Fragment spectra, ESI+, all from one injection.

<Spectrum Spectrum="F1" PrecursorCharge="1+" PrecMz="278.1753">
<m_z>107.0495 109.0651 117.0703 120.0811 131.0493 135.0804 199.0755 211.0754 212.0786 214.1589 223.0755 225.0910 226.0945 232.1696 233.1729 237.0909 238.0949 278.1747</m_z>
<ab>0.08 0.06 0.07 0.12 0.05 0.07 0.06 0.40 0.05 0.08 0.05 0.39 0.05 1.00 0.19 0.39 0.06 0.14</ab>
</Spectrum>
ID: Likely formula C16H23NO3 ([M+H]+, ion C16H24NO3+). Much of the strong signal is not assigned to this ion. Elutes at 3.1 min.

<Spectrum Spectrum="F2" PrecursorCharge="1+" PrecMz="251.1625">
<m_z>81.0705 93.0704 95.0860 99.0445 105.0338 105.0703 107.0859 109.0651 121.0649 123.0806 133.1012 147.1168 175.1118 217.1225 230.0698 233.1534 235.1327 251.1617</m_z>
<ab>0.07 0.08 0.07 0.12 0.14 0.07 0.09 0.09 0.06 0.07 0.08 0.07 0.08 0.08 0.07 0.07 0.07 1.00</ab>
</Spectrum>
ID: Tentative composition C13H24NaO3+. (p = 0.58). Elutes at 3.0 min.
Peak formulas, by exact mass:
251.1617 = C13H24NaO3+ precursor
147.1168 = C11H15+
133.1012 = C10H13+
121.0649 = C8H9O+
109.0651 = C7H9O+
107.0859 = C8H11+
105.0703 = C8H9+
99.0445 = C5H7O2+
95.0860 = C7H11+
93.0704 = C7H9+
81.0705 = C6H9+

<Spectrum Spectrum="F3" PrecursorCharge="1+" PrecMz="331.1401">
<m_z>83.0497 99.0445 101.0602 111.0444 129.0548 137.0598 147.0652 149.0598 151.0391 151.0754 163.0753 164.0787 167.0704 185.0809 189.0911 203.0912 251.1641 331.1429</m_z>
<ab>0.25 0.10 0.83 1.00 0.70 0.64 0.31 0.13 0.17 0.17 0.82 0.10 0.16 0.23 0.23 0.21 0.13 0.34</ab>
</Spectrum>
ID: Likely formula C15H22O8 ([M+H]+, ion C15H23O8+). (p = 0.75). Elutes at 2.6 min.
Peak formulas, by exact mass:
331.1429 = C15H23O8+ precursor
203.0912 = C9H15O5+
189.0911 = C12H13O2+
185.0809 = C9H13O4+
167.0704 = C9H11O3+
163.0753 = C10H11O2+
151.0754 = C9H11O2+
151.0391 = C8H7O3+
149.0598 = C9H9O2+
147.0652 = C6H11O4+
137.0598 = C8H9O2+
129.0548 = C6H9O3+
111.0444 = C6H7O2+
101.0602 = C5H9O2+
99.0445 = C5H7O2+
83.0497 = C5H7O+

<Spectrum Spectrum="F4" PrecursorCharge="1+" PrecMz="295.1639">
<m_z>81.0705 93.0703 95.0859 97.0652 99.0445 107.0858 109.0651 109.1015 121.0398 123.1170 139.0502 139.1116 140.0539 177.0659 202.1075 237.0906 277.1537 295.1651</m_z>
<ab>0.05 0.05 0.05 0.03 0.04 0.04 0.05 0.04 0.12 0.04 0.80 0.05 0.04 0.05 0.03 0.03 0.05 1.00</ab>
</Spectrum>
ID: Likely formula C15H22N2O4 ([M+H]+, ion C15H23N2O4+). (p = 0.75). Elutes at 2.7 min.
Peak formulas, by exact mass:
295.1651 = C15H23N2O4+ precursor
202.1075 = C9H16NO4+ (C6H7N lost)
177.0659 = C9H9N2O2+
139.1116 = C9H15O+
139.0502 = C6H7N2O2+
123.1170 = C9H15+
121.0398 = C6H5N2O+
109.1015 = C8H13+
109.0651 = C7H9O+
107.0858 = C8H11+
99.0445 = C5H7O2+
97.0652 = C6H9O+
95.0859 = C7H11+
93.0703 = C7H9+
81.0705 = C6H9+

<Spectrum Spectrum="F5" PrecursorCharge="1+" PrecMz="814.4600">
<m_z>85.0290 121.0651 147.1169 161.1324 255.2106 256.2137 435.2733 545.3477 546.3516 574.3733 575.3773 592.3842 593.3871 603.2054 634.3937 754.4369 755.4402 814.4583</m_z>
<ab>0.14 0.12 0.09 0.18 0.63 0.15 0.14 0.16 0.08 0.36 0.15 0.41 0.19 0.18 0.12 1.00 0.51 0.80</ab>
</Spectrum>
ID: Likely formula C41H67NO15 ([M+H]+, ion C41H68NO15+). (p = 0.72). Elutes at 2.7 min.
Peak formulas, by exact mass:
814.4583 = C41H68NO15+ precursor
754.4369 = C39H64NO13+ (C2H4O2 lost)
634.3937 = C35H56NO9+
592.3842 = C33H54NO8+
574.3733 = C33H52NO7+
545.3477 = C32H49O7+
435.2733 = C25H39O6+
255.2106 = C19H27+
161.1324 = C12H17+
147.1169 = C11H15+
121.0651 = C8H9O+
85.0290 = C4H5O2+

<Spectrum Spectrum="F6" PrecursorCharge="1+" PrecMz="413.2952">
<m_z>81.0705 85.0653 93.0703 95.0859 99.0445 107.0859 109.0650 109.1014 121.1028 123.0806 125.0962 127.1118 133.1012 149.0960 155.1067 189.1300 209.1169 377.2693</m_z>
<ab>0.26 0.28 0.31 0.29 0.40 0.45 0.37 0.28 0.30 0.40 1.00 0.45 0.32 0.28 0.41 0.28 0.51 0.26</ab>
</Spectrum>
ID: Fragments with one fitting formula: 155.1067 C9H15O2+, 149.0960 C10H13O+, 133.1012 C10H13+, 127.1118 C8H15O+, 109.1014 C8H13+, 109.0650 C7H9O+, 107.0859 C8H11+, 99.0445 C5H7O2+, 95.0859 C7H11+, 93.0703 C7H9+, 85.0653 C5H9O+, 81.0705 C6H9+. Elutes at 3.1 min.

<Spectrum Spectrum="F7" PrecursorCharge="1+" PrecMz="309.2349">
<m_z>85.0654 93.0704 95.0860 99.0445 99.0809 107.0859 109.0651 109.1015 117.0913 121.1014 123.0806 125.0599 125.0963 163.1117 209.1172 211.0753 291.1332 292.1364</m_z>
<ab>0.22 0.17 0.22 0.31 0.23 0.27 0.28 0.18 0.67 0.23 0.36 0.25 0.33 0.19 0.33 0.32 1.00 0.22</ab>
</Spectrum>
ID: Fragments with one fitting formula: 121.1014 C9H13+, 109.1015 C8H13+, 109.0651 C7H9O+, 107.0859 C8H11+, 99.0809 C6H11O+, 99.0445 C5H7O2+, 95.0860 C7H11+, 93.0704 C7H9+, 85.0654 C5H9O+. Elutes at 2.9 min.

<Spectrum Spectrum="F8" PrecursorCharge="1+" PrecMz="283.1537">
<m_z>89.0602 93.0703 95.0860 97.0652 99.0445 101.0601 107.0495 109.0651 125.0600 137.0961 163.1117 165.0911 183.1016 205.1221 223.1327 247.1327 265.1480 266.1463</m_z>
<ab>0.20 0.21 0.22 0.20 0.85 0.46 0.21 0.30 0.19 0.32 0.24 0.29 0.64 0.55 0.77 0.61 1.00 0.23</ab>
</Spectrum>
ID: Likely formula C15H22O5 ([M+H]+, ion C15H23O5+). (p = 0.94). Elutes at 3.1 min.
Candidates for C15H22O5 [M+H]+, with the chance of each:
artemisinin, CC1CCC2C(C)C(=O)OC3OC4(C)CCC1C32OO4 (0.34)
CC1CCC2C(C)(C=O)OC3OC4(C)CCC1C32OO4 (0.13)
CC1CCC2CC(=O)OC3(C)OC4(C)CCC1C23OO4 (0.10)
CC1COC2OC3(C)CCC4C(C)C(=O)CC1C24OO3 (0.10)
2,5,8,11,14-Pentadecanepentone, CC(=O)CCC(=O)CCC(=O)CCC(=O)CCC(C)=O (0.03)
other (0.30)
Peak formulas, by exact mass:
247.1327 = C15H19O3+ (2 H2O lost)
223.1327 = C13H19O3+ (C2H4O2 lost)
205.1221 = C13H17O2+ (C2H6O3 lost)
183.1016 = C10H15O3+
165.0911 = C10H13O2+
163.1117 = C11H15O+
137.0961 = C9H13O+
125.0600 = C7H9O2+
109.0651 = C7H9O+
107.0495 = C7H7O+
101.0601 = C5H9O2+
99.0445 = C5H7O2+
97.0652 = C6H9O+
95.0860 = C7H11+
93.0703 = C7H9+
89.0602 = C4H9O2+

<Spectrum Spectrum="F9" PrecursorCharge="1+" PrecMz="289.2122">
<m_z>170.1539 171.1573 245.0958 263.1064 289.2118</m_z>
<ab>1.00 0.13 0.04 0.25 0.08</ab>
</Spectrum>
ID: [M+H]+ of C14H28N2O4; best candidate, uncertain: 2-[2-hydroxyethyl-[2-(octanoylamino)ethyl]amino]acetic acid, CCCCCCCC(=O)NCCN(CCO)CC(=O)O. (p = 0.64). Elutes at 2.8 min.
Candidates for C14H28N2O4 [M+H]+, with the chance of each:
2-[2-hydroxyethyl-[2-(octanoylamino)ethyl]amino]acetic acid, CCCCCCCC(=O)NCCN(CCO)CC(=O)O (0.64)
other (0.36)
Peak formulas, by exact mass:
289.2118 = C14H29N2O4+ precursor
170.1539 = C10H20NO+

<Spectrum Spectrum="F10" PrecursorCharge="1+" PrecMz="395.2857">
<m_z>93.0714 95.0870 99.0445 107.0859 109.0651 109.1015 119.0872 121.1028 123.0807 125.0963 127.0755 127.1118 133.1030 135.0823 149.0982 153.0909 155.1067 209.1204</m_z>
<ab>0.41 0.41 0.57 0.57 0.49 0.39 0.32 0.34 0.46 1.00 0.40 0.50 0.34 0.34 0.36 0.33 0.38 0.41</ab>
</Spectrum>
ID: Fragments with one fitting formula: 155.1067 C9H15O2+, 127.1118 C8H15O+, 127.0755 C7H11O2+, 109.1015 C8H13+, 109.0651 C7H9O+, 107.0859 C8H11+, 99.0445 C5H7O2+. Elutes at 3.2 min.

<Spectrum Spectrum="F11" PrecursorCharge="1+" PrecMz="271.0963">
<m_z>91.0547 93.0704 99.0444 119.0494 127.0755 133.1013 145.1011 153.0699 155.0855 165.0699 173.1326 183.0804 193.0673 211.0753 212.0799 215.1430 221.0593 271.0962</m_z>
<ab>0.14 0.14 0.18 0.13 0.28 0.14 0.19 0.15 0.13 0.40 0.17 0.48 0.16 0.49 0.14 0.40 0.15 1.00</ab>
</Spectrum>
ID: Likely formula C16H14O4 ([M+H]+, ion C16H15O4+). (p = 0.86). Elutes at 3.2 min.
Candidates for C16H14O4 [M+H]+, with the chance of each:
COc1cc(C=Cc2ccc(O)c(C=O)c2)ccc1O (0.12)
COc1cc(C=Cc2ccc(O)cc2)cc(C=O)c1O (in silico) (0.05)
other (0.83)
Peak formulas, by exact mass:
271.0962 = C16H15O4+ precursor
221.0593 = C15H9O2+ (CH6O2 lost)
211.0753 = C14H11O2+ (C2H4O2 lost)
183.0804 = C13H11O+ (C3H4O3 lost)
165.0699 = C13H9+
155.0855 = C12H11+
153.0699 = C12H9+
119.0494 = C8H7O+
99.0444 = C5H7O2+
93.0704 = C7H9+
91.0547 = C7H7+

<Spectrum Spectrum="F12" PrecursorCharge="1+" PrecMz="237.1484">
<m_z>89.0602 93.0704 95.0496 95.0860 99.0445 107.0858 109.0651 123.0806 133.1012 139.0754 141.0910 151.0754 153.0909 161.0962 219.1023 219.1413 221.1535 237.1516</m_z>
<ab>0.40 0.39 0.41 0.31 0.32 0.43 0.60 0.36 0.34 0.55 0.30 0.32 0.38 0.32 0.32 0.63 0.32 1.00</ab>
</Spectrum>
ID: Fragments with one fitting formula: 141.0910 C8H13O2+, 133.1012 C10H13+, 109.0651 C7H9O+, 107.0858 C8H11+, 99.0445 C5H7O2+, 95.0860 C7H11+, 95.0496 C6H7O+, 93.0704 C7H9+, 89.0602 C4H9O2+. Elutes at 3.2 min.

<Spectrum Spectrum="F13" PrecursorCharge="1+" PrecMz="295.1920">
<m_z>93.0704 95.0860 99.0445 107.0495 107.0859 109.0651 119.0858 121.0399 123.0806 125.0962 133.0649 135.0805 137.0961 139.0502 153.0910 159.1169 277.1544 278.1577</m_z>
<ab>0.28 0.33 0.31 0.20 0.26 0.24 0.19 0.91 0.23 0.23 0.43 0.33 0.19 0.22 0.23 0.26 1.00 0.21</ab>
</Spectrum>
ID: Likely formula C17H26O4 ([M+H]+, ion C17H27O4+). (p = 0.74). Elutes at 2.8 min.
Peak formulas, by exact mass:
159.1169 = C12H15+
153.0910 = C9H13O2+
137.0961 = C9H13O+
135.0805 = C9H11O+
133.0649 = C9H9O+
119.0858 = C9H11+
109.0651 = C7H9O+
107.0859 = C8H11+
107.0495 = C7H7O+
99.0445 = C5H7O2+
95.0860 = C7H11+
93.0704 = C7H9+

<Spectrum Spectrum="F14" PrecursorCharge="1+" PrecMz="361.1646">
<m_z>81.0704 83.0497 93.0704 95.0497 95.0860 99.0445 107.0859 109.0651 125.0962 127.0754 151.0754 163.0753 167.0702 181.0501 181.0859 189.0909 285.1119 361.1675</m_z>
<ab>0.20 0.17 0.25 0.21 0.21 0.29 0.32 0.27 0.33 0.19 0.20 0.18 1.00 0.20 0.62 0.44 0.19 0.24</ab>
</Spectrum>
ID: Possibly a dimer of the ion at 181.0859. Formula candidates: C20H25O6+ 0.88. Assuming C20H25O6+: fragments: 285.1119 C17H17O4+, 189.0909 C12H13O2+, 181.0859 C10H13O3+, 181.0501 C9H9O4+, 167.0702 C9H11O3+, 163.0753 C10H11O2+, 151.0754 C9H11O2+, 127.0754 C7H11O2+, 109.0651 C7H9O+, 107.0859 C8H11+, 99.0445 C5H7O2+, 95.0860 C7H11+, 95.0497 C6H7O+, 93.0704 C7H9+, 83.0497 C5H7O+, 81.0704 C6H9+. Elutes at 3.0 min.

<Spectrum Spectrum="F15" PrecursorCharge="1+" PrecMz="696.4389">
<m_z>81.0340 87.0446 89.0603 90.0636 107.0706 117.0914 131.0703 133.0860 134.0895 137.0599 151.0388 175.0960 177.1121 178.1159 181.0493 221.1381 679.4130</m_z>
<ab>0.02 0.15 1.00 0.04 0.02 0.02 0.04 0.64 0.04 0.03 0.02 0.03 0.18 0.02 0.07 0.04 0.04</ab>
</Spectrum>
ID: Likely HO-PEG15-OH, OCCOCCOCCOCCOCCOCCOCCOCCOCCOCCOCCOCCOCCOCCOCCO (C30H62O16, [M+NH4]+). (p = 0.88). Elutes at 2.7 min.
Candidates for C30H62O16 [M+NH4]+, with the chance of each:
HO-PEG15-OH, OCCOCCOCCOCCOCCOCCOCCOCCOCCOCCOCCOCCOCCOCCOCCO (0.88)
other (0.12)
Peak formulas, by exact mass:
181.0493 = C9H9O4+
177.1121 = C8H17O4+
133.0860 = C6H13O3+
89.0603 = C4H9O2+
87.0446 = C4H7O2+

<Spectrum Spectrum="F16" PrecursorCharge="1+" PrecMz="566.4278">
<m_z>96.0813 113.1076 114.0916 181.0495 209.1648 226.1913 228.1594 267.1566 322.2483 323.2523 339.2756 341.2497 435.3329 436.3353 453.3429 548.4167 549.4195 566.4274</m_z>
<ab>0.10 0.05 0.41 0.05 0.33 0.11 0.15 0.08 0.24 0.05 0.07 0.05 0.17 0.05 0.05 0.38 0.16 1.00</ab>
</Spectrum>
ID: [M+H]+ of C30H55N5O5; best candidate, uncertain: O=C1CCCCCNC(=O)CCCCCNC(=O)CCCCCNC(=O)CCCCCNC(=O)CCCCCN1. (p = 0.56). Elutes at 2.6 min.
Candidates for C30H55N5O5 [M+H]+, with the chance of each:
O=C1CCCCCNC(=O)CCCCCNC(=O)CCCCCNC(=O)CCCCCNC(=O)CCCCCN1 (0.56)
other (0.44)
Peak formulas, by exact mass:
566.4274 = C30H56N5O5+ precursor
548.4167 = C30H54N5O4+ (H2O lost)
453.3429 = C24H45N4O4+
435.3329 = C24H43N4O3+
339.2756 = C18H35N4O2+
322.2483 = C18H32N3O2+
228.1594 = C12H22NO3+
226.1913 = C12H24N3O+
209.1648 = C12H21N2O+
181.0495 = C9H9O4+
114.0916 = C6H12NO+
113.1076 = C6H13N2+
96.0813 = C6H10N+

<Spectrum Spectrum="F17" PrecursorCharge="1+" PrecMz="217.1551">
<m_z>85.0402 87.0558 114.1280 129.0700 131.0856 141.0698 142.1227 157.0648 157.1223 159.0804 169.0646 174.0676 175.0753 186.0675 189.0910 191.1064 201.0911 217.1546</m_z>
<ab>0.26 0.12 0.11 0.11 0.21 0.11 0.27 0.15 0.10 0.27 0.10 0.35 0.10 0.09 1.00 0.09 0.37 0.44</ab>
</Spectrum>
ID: Tentative composition C10H21N2O3+. A better scan would help confirm this. Much of the strong signal is not assigned to this ion. Elutes at 2.6 min.

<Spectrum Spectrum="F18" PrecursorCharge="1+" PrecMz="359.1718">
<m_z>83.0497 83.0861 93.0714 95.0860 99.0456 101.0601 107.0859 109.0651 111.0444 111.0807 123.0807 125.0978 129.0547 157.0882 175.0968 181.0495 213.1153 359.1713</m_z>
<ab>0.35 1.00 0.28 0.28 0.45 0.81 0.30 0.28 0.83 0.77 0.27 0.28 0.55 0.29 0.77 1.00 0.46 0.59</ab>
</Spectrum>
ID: Tentative composition C17H27O8+. A better scan would help confirm this. (p = 0.71). Elutes at 3.1 min.
Peak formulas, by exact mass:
359.1713 = C17H27O8+ precursor
181.0495 = C9H9O4+
175.0968 = C8H15O4+
129.0547 = C6H9O3+
111.0807 = C7H11O+
111.0444 = C6H7O2+
109.0651 = C7H9O+
107.0859 = C8H11+
101.0601 = C5H9O2+
95.0860 = C7H11+
83.0861 = C6H11+
83.0497 = C5H7O+

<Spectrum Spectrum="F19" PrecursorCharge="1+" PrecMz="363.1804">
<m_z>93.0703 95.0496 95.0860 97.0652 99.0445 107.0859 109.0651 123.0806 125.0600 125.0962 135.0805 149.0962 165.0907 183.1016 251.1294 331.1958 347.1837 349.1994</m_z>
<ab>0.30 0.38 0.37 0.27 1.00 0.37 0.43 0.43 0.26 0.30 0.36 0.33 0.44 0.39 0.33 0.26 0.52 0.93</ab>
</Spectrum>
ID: Tentative composition C20H27O6+. (p = 0.75). Elutes at 3.1 min.
Peak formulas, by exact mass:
183.1016 = C10H15O3+
165.0907 = C10H13O2+
149.0962 = C10H13O+
135.0805 = C9H11O+
125.0600 = C7H9O2+
109.0651 = C7H9O+
107.0859 = C8H11+
99.0445 = C5H7O2+
97.0652 = C6H9O+
95.0860 = C7H11+
95.0496 = C6H7O+
93.0703 = C7H9+

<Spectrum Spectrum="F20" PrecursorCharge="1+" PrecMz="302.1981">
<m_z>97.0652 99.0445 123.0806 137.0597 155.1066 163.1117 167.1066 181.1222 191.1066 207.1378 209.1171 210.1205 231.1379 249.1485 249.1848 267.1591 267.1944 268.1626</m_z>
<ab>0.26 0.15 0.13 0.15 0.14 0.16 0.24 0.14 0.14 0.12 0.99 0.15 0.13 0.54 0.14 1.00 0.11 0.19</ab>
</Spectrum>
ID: Fragments with one fitting formula: 155.1066 C9H15O2+, 99.0445 C5H7O2+, 97.0652 C6H9O+. Elutes at 2.8 min.

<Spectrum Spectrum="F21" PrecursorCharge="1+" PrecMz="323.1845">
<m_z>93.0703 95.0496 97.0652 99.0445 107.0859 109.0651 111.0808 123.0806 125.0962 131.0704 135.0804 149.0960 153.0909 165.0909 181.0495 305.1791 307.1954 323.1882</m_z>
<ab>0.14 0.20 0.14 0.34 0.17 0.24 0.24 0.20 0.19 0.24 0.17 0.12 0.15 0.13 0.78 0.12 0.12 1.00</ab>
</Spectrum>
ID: Fragments with one fitting formula: 149.0960 C10H13O+, 135.0804 C9H11O+, 131.0704 C6H11O3+, 111.0808 C7H11O+, 109.0651 C7H9O+, 107.0859 C8H11+, 99.0445 C5H7O2+, 97.0652 C6H9O+, 95.0496 C6H7O+, 93.0703 C7H9+. Formula candidates: C18H27O5+ 0.37. Elutes at 3.0 min.

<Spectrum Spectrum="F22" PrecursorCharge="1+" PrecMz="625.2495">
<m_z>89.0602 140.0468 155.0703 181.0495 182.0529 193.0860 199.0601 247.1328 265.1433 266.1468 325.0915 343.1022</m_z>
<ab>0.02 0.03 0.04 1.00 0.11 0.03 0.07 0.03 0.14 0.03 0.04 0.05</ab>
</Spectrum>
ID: [M+H]+ of C30H40O14; a weak lead is COc1cc(C(=O)OCC2OC(OC3CC4(C)COC(C)(C3)C4(O)C=CC(C)=CC(=O)O)C(O)C(O)C2O)cc(OC)c1O or something close to it. (p = 0.64). Elutes at 3.0 min.
Candidates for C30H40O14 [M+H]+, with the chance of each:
COc1cc(C(=O)OCC2OC(OC3CC4(C)COC(C)(C3)C4(O)C=CC(C)=CC(=O)O)C(O)C(O)C2O)cc(OC)c1O (0.64)
other (0.36)
Peak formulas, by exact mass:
343.1022 = C15H19O9+
265.1433 = C15H21O4+
199.0601 = C9H11O5+
181.0495 = C9H9O4+
155.0703 = C8H11O3+

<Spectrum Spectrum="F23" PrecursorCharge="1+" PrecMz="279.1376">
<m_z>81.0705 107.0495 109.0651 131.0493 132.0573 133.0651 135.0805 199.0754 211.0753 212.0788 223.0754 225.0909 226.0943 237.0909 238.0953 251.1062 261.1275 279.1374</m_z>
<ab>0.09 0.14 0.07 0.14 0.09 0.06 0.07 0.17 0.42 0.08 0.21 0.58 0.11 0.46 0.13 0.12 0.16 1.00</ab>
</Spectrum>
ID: Likely formula C19H18O2 ([M+H]+, ion C19H19O2+). (p = 0.89). Elutes at 3.0 min.
Candidates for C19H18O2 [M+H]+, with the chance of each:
Oc1ccc2cc1-c1cc(ccc1O)CCC=CC=CC2 (0.18)
Oc1ccc2cc1Oc1ccc(cc1)CCC=CC=CC2 (0.08)
other (0.74)
Peak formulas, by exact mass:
279.1374 = C19H19O2+ precursor
261.1275 = C19H17O+ (H2O lost)
251.1062 = C17H15O2+ (C2H4 lost)
237.0909 = C16H13O2+ (C3H6 lost)
225.0909 = C15H13O2+ (C4H6 lost)
223.0754 = C15H11O2+ (C4H8 lost)
211.0753 = C14H11O2+ (C5H8 lost)
199.0754 = C13H11O2+ (C6H8 lost)
135.0805 = C9H11O+
133.0651 = C9H9O+
132.0573 = C9H8O+•
131.0493 = C9H7O+
109.0651 = C7H9O+
107.0495 = C7H7O+
81.0705 = C6H9+

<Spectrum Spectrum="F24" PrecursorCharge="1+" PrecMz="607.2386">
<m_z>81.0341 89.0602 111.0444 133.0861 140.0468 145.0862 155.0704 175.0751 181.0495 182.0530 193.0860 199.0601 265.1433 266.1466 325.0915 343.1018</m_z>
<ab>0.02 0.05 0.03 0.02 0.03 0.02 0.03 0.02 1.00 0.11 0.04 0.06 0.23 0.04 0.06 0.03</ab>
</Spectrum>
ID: Likely formula C30H38O13 ([M+H]+, ion C30H39O13+). (p = 0.90). Elutes at 3.0 min.
Peak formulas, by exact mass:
325.0915 = C15H17O8+
265.1433 = C15H21O4+
199.0601 = C9H11O5+
193.0860 = C11H13O3+
181.0495 = C9H9O4+
89.0602 = C4H9O2+

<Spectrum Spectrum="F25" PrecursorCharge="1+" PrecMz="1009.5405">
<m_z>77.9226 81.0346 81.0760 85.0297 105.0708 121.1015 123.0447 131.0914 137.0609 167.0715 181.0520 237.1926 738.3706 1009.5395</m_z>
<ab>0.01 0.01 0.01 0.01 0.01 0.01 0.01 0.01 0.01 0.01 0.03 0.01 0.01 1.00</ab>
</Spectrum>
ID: Fragments with one fitting formula: 123.0447 C7H7O2+, 121.1015 C9H13+. Elutes at 2.8 min.

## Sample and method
Source: Homo sapiens
Mass spectrometer: Q Exactive
Preparation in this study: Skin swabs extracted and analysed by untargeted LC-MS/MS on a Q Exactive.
Material: skin swab
Data set: MS Person Group 2
